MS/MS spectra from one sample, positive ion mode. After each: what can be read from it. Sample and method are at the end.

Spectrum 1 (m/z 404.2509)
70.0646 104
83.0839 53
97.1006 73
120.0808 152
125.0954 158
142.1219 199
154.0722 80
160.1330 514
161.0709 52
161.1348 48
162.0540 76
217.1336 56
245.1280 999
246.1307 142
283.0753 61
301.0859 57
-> Formula candidates: C22H34N3O4+ (score 0.61, explains 68%). If right, neutral C22H33N3O4, [M+H]+. Under C22H34N3O4+: fragments: 245.1280 C14H17N2O2+, 217.1336 C13H17N2O+, 162.0540 C9H8NO2+, 161.0709 C9H9N2O+, 160.1330 C8H18NO2+, 142.1219 C8H16NO+, 125.0954 C8H13O+, 120.0808 C8H10N+, 97.1006 C7H13+, 70.0646 C4H8N+. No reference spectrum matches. Elutes at 263 s.

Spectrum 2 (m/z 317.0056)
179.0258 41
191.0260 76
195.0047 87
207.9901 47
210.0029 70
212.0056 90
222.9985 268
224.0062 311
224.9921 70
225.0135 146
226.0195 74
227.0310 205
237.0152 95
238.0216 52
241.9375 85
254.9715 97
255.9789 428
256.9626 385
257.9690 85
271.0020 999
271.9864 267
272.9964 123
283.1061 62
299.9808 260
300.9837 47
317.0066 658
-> Neutral losses: NH3 to 299.9808, CH3NO to 271.9864, CH2O2 to 271.0020. No formula scored well. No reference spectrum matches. Elutes at 288 s.

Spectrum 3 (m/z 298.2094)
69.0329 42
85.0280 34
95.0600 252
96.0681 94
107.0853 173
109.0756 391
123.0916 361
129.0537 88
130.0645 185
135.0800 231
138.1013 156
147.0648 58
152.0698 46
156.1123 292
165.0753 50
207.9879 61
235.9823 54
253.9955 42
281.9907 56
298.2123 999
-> Formula candidates: C15H28N3O3+ (score 0.77, explains 65%). If right, neutral C15H27N3O3, [M+H]+. Under C15H28N3O3+: peaks explained: 156.1123 C7H14N3O+, 152.0698 C8H10NO2+, 138.1013 C7H12N3+, 135.0800 C9H11O+, 130.0645 C9H8N+, 129.0537 C6H9O3+, 123.0916 C7H11N2+, 109.0756 C6H9N2+, 107.0853 C8H11+, 95.0600 C5H7N2+, 85.0280 C4H5O2+, 69.0329 C4H5O+. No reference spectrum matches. Elutes at 319 s.

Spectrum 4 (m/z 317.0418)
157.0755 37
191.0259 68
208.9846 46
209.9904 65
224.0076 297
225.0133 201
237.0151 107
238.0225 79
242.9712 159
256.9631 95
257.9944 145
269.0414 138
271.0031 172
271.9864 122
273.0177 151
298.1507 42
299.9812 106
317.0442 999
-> Neutral losses: C2H7N to 271.9864, C2H6O to 271.0031, CH4S to 269.0414. Small ions: 157.0755 C10H9N2+. No formula scored well. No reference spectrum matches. Elutes at 320 s.

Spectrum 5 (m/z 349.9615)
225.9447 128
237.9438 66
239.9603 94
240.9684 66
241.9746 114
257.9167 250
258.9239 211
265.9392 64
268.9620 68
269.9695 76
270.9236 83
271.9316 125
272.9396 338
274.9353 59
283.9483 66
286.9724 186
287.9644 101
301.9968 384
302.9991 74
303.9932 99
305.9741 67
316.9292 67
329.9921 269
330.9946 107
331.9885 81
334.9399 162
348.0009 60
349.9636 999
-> Reads as inorganic or metal-containing ion. Elutes at 326 s.

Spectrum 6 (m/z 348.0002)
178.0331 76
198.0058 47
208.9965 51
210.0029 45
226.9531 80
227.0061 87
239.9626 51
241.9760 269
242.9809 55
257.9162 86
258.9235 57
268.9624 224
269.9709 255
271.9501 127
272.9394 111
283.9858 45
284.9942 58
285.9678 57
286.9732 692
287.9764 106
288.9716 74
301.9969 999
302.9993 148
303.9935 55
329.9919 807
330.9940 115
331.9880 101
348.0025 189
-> Best ion formula, uncertain: C12H14NO5S3+. Elutes at 328 s.
Peak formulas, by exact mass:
  210.0029 C9H8NOS2+
  241.9760 C9H8NOS3+
  268.9624 C10H7NO2S3+•
  269.9709 C10H8NO2S3+
  271.9501 C9H6NO3S3+
  283.9858 C11H10NO2S3+
  286.9732 C10H9NO3S3+•
  301.9969 C11H12NO3S3+
  329.9919 C12H12NO4S3+
  348.0025 C12H14NO5S3+ precursor

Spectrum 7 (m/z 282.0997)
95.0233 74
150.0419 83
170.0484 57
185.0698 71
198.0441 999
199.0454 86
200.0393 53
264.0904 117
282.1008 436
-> Ion C11H16N5O2S+, likely [M+H]+ of C11H15N5O2S; structure open. Likely class: Imidazopyrimidines. Elutes at 332 s.
Candidates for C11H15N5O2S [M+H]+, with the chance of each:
  0.10 CSc1nc(NCC=C(C)CO)c2[nH]c(=O)[nH]c2n1 (in silico)
  0.90 other
Peak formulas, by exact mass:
  95.0233 C4H3N2O+
  170.0484 C5H8N5S+
  198.0441 C6H8N5OS+
  264.0904 C11H14N5OS+
  282.1008 C11H16N5O2S+ precursor

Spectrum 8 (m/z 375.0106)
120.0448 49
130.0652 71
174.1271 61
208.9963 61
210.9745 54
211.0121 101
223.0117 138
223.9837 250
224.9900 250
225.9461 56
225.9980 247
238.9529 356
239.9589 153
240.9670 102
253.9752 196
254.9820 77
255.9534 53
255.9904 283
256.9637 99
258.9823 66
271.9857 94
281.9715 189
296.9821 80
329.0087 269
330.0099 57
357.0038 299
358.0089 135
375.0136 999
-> Neutral losses: H2O to 357.0038, CH2O2 to 329.0087. Small ions: 174.1271 C12H16N+, 130.0652 C9H8N+. No formula scored well. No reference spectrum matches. Elutes at 364 s.

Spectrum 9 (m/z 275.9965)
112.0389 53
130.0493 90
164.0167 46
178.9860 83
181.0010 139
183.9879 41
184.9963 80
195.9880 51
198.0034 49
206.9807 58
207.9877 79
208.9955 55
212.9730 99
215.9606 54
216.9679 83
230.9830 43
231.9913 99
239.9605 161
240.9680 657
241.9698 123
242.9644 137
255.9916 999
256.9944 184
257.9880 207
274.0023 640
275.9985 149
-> Neutral losses: H2O to 257.9880, HF to 255.9916. No formula scored well. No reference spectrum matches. Elutes at 402 s.

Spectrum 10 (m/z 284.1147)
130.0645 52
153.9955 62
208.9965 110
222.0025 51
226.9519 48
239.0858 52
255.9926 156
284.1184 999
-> Best ion formula, uncertain: C19H14N3+. A better scan would help confirm this. Elutes at 418 s.

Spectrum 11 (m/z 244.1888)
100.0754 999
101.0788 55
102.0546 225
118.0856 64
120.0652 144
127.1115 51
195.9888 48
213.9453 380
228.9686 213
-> Ion C13H26NO3+, likely [M+H]+ of C13H25NO3; structure open. A better scan would help confirm this. Elutes at 456 s.
Peak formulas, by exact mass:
  100.0754 C5H10NO+
  102.0546 C4H8NO2+
  118.0856 C5H12NO2+
  120.0652 C4H10NO3+
  127.1115 C8H15O+

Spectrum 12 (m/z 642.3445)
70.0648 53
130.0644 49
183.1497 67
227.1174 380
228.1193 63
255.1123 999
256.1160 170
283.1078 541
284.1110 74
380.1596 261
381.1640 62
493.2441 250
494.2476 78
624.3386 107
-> Neutral losses: H2O to 624.3386. Small ions: 70.0648 C4H8N+. No formula scored well. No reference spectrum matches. Elutes at 494 s.

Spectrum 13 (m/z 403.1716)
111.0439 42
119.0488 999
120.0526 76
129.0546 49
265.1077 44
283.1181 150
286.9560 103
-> Ion C22H27O7+, likely [M+H]+ of C22H26O7; structure open. Likely class: Benzene and substituted derivatives. Elutes at 515 s.
Peak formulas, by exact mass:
  111.0439 C6H7O2+
  119.0488 C8H7O+
  129.0546 C6H9O3+

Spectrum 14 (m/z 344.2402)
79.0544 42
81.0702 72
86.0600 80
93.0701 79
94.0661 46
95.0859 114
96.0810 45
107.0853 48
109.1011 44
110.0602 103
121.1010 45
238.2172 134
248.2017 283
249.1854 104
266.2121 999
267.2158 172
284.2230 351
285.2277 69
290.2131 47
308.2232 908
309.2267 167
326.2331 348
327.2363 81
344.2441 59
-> Best ion formula, uncertain: C18H34NO5+. The call may need more than this one scan. Elutes at 516 s.

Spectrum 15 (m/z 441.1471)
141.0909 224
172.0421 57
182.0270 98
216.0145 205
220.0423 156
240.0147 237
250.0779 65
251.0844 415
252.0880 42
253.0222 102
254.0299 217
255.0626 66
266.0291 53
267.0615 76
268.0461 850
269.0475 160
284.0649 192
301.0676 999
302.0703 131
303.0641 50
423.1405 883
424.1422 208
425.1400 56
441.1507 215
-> Neutral losses: H2O to 423.1405. Small ions: 141.0909 C8H13O2+. Formula candidates: C20H29N2O5S2+ (score 0.24, explains 83%). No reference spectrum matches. Elutes at 580 s.

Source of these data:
Source: Burkholderia
Acquired on: impact
Run details: genotype: hmgA variant; time: 48 h; medium: LB; extract: ethyl acetate; strain: Burkholderia cenocepacia J2315 hmgA variant
Project: Burkholderia trimethoprim LB
Repository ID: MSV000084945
